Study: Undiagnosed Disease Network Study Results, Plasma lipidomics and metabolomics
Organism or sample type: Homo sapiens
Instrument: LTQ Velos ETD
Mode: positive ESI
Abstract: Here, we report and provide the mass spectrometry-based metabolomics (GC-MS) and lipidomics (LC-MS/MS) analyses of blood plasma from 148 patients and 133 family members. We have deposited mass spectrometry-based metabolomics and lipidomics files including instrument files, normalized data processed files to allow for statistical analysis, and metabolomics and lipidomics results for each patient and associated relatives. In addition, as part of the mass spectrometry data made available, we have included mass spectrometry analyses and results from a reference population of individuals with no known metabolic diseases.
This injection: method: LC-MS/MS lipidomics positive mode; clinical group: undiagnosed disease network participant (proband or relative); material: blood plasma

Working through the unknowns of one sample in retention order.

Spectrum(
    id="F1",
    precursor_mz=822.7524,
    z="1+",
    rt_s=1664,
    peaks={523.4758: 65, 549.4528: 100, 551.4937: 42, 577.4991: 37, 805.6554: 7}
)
The ion is C51H100NO6+. A better scan would help confirm this. Some main peaks are unassigned, so the spectrum may be mixed.

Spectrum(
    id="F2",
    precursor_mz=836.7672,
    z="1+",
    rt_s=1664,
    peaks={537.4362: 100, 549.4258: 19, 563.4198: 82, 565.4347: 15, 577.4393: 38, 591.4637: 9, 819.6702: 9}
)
The ion is C52H102NO6+. A better scan would help confirm this. Some main peaks are unassigned, so the spectrum may be mixed.

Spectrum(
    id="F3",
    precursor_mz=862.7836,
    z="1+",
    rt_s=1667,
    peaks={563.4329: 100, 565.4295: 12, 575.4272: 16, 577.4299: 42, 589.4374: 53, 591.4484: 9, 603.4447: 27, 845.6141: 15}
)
The ion is C54H104NO6+. A better scan would help confirm this. Some main peaks are unassigned, so the spectrum may be mixed.

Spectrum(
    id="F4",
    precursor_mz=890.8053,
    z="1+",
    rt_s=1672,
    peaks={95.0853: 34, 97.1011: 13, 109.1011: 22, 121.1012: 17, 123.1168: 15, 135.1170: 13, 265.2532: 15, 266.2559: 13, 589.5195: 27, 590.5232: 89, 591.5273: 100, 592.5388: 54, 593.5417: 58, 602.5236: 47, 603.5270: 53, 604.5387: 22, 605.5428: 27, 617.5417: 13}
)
Ion formula probably C56H106NO6+. The selected precursor is its M+2 isotope peak.

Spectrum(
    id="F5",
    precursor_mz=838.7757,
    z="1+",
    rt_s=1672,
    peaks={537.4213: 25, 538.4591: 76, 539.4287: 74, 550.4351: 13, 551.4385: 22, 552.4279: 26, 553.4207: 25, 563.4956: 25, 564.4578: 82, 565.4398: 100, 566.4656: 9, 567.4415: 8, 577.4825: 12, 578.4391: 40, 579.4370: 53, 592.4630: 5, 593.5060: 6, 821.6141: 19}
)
Ion formula probably C52H102NO6+. The selected precursor is its M+2 isotope peak.

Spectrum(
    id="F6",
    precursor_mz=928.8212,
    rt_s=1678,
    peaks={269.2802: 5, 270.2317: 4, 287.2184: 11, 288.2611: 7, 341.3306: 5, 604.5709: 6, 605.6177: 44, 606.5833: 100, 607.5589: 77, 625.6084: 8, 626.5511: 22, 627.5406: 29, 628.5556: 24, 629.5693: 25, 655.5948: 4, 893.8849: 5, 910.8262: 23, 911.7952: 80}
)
The ion is C59H108NO6+. Class: Glycerolipids. The selected precursor is its M+2 isotope peak. Estimated probability 0.93.

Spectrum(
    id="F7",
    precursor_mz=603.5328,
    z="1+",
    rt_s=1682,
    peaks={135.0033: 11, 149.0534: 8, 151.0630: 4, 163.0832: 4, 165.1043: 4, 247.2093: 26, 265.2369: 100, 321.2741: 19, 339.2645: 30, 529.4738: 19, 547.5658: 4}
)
The ion is C39H71O4+. A better scan would help confirm this. Some main peaks are unassigned, so the spectrum may be mixed.

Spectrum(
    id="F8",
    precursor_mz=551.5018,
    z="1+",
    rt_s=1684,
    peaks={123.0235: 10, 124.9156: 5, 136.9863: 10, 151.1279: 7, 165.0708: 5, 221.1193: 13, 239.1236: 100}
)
The ion is C35H67O4+. A better scan would help confirm this. Some main peaks are unassigned, so the spectrum may be mixed.

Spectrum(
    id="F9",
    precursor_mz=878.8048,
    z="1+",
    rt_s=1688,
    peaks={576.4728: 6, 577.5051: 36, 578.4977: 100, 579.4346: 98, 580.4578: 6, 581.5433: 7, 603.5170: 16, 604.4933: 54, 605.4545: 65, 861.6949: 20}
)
Ion formula probably C55H106NO6+. The selected precursor is its M+2 isotope peak.

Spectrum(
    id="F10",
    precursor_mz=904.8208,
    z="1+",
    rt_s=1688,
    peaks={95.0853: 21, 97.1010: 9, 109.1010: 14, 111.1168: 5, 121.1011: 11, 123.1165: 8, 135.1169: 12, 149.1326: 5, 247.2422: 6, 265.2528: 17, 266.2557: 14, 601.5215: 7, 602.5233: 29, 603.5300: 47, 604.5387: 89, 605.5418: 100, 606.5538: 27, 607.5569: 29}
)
The ion is C57H108NO6+. The selected precursor is its M+2 isotope peak.

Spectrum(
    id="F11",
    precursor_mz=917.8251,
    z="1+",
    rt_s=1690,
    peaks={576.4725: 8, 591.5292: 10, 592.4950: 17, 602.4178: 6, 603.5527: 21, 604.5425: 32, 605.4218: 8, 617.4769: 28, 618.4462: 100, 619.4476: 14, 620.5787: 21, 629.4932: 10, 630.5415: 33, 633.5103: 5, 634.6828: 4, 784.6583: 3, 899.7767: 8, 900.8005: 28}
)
Ion formula probably C57H109N2O6+. This ion alone may not settle the call.

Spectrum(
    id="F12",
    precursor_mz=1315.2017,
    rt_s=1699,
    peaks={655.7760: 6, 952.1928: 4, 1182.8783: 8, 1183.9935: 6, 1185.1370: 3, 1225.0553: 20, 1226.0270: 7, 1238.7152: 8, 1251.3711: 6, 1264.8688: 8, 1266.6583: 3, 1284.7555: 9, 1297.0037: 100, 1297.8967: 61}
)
The ion is C90H156NO4+. This ion alone may not settle the call. Some main peaks are unassigned, so the spectrum may be mixed.

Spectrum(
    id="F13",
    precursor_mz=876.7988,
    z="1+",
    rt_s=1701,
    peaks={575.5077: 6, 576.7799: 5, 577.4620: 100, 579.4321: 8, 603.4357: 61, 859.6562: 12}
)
Ion formula probably C55H106NO6+. A better scan would help confirm this. Some main peaks are unassigned, so the spectrum may be mixed.

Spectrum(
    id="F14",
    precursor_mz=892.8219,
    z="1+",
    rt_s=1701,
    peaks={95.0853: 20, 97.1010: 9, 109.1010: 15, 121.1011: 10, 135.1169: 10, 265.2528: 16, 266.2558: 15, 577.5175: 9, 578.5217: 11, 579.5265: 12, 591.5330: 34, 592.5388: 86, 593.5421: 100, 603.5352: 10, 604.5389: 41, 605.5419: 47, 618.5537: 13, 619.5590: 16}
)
Ion formula probably C56H108NO6+. The selected precursor is its M+2 isotope peak.

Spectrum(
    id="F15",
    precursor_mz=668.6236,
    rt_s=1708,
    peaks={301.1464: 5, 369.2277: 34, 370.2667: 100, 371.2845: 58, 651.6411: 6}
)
Ion formula probably C45H80NO2+. The selected precursor is its M+2 isotope peak.
